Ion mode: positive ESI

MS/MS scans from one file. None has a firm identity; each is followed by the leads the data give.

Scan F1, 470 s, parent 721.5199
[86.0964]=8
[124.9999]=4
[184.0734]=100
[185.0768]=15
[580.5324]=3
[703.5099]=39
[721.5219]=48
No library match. Formula: undetermined. Mass differences fit H2O to 703.5099. By mass alone: 86.0964 C5H12N+.

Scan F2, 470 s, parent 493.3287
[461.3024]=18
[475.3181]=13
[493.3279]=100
Ion formula probably C30H46NaO4+. A better scan would help confirm this.

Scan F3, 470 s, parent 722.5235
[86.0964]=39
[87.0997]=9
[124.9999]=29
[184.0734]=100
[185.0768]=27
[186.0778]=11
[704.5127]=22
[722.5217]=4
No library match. Formula: undetermined. Mass differences fit H2O to 704.5127. By mass alone: 86.0964 C5H12N+.

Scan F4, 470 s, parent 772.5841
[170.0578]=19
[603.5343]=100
Ion C43H83NO8P+, likely [M+H]+ of C43H82NO8P; structure open. Class: Glycerophospholipids. A better scan would help confirm this.
Candidates for C43H82NO8P [M+H]+, with the chance of each: CCCCCCCCC=CCCCCCCCC(=O)OCC(COP(=O)(O)OCCN(C)C)OC(=O)CCCCCCCC=CCCCCCCCC: 11% | none of these: 89%

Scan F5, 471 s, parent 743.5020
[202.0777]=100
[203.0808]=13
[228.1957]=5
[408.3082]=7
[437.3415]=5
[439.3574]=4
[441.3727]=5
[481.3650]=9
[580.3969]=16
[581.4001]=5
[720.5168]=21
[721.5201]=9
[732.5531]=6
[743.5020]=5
A weak lead: PC 30:1;O, C38H74NO9P, [M+Na]+. The selected precursor is its M+1 isotope peak.

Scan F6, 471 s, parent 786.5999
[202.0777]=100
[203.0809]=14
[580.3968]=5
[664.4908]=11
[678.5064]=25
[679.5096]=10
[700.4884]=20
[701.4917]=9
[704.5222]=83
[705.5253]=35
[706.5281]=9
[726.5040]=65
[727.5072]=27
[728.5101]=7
Fragment formulas: 704.5222 C38H75NO8P+, 678.5064 C36H73NO8P+, 664.4908 C35H71NO8P+, 580.3968 C29H59NO8P+. Ion formula probably C44H85NO8P+. Class: Glycerophospholipids.

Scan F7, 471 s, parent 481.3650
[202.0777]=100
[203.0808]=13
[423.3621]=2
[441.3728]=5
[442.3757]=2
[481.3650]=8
Ion formula C25H54O6P+; adduct and structure open. Possibly formed in the source.

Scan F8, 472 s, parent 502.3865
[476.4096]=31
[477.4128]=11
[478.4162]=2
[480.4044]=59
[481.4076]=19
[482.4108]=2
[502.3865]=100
Ion formula C29H53NNaO4+; adduct and structure open. This ion alone may not settle the call. Much of the strong signal is not assigned to this ion.

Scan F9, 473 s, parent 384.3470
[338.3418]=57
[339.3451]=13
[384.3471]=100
Ion C23H46NO3+, likely [M+H]+ of C23H45NO3; structure open.
Candidates for C23H45NO3 [M+H]+, with the chance of each: 2-amino-8-oxotricosanoic acid, CCCCCCCCCCCCCCCC(=O)CCCCCC(N)C(=O)O: 14% | 23-amino-23-oxotricosanoic acid, NC(=O)CCCCCCCCCCCCCCCCCCCCCC(=O)O: 6% | none of these: 80%

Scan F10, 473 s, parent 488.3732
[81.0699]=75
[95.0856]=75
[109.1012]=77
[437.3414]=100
Assigned ions: 109.1012 C8H13+, 95.0856 C7H11+, 81.0699 C6H9+. Ion formula C30H50NO4+; adduct and structure open.

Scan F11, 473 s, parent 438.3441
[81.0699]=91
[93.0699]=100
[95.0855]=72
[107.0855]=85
Ion formula C30H45O2+; adduct and structure open. The selected precursor is its M+1 isotope peak.

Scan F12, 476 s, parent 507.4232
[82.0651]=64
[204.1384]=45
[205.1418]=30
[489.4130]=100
Ion formula C31H56NO4+; adduct and structure open. The selected precursor is its M+1 isotope peak.

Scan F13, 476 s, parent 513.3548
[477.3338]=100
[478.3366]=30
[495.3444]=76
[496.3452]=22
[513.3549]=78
Ion C30H50NaO5+, likely [M+Na]+ of C30H50O5; structure open.
Candidates for C30H50O5 [M+Na]+, with the chance of each: Cycloastragenol, CC(C)(O)C1CCC(C)(C2C(O)CC3(C)C4CC(O)C5C(C)(C)C(O)CCC56CC46CCC23C)O1: 32% | none of these: 68%

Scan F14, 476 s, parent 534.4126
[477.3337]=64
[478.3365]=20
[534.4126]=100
Ion formula C30H57NNaO5+; adduct and structure open. This ion alone may not settle the call.

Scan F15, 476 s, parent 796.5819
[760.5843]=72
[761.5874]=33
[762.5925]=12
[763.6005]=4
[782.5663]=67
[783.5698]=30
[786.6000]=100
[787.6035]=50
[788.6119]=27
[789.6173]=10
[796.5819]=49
Ion formula C43H84NNaO8P+; adduct and structure open. This ion alone may not settle the call.

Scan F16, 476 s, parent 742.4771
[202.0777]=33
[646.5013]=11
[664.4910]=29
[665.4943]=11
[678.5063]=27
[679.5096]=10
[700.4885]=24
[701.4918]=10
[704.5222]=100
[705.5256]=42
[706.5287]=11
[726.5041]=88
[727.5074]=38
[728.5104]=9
Ion formula probably C38H74KNO8P+. This ion alone may not settle the call. Much of the strong signal is not assigned to this ion.

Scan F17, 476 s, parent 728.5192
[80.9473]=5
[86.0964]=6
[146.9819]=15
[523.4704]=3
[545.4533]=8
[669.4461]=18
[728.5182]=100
Fragments: 669.4461 C35H67NaO8P+, 545.4533 C33H62NaO4+, 146.9819 C2H5NaO4P+, 86.0964 C5H12N+. Ion C38H76NNaO8P+, likely [M+Na]+ of C38H76NO8P; structure open. Class: Glycerophospholipids.

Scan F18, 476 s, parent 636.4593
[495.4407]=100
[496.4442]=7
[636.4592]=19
Ion formula C33H67NO8P+; adduct and structure open. Class: Glycerophospholipids.

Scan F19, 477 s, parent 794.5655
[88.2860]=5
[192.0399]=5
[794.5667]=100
Ion formula C43H82NNaO8P+; adduct and structure open. This ion alone may not settle the call.

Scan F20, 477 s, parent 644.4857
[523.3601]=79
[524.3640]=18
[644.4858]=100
Ion formula probably C37H67NNaO6+. This ion alone may not settle the call.

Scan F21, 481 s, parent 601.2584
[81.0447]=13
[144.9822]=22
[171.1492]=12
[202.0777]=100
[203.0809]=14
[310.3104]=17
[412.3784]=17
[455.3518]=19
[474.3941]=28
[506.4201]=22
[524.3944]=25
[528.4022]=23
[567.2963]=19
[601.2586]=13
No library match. Formula: undetermined. By mass alone: 171.1492 C9H19N2O+, 81.0447 C4H5N2+.

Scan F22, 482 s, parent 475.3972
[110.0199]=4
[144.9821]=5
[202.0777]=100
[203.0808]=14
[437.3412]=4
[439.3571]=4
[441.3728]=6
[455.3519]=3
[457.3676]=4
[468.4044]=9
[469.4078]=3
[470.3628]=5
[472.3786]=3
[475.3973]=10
Ion formula C30H52NO3+; adduct and structure open. The selected precursor is its M+1 isotope peak.

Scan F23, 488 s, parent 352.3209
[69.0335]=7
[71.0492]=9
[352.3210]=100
Assigned ions: 71.0492 C4H7O+, 69.0335 C4H5O+. Ion formula probably C22H42NO2+.

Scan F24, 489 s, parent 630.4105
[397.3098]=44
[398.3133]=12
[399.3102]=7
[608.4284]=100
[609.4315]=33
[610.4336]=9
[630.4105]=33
Ion formula C31H62NNaO8P+; adduct and structure open. This ion alone may not settle the call. Much of the strong signal is not assigned to this ion.

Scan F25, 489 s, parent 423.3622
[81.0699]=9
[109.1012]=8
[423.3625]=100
Ion formula C30H47O+; adduct and structure open. A better scan would help confirm this.

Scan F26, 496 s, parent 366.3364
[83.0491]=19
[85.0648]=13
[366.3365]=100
Peaks explained: 85.0648 C5H9O+, 83.0491 C5H7O+. Ion formula C23H44NO2+; adduct and structure open.

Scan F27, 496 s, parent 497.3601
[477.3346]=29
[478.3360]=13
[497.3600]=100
Ion formula probably C30H50NaO4+. This ion alone may not settle the call.

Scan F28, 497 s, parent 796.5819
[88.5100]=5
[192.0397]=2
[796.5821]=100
Ion formula C43H84NNaO8P+; adduct and structure open. This ion alone may not settle the call.

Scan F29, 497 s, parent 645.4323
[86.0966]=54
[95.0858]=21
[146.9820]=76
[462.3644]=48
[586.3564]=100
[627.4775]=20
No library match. Formula: undetermined. By mass alone: 95.0858 C7H11+, 86.0966 C5H12N+. Commonly read as 86.0966 (leucine or isoleucine immonium), though other structures fit.
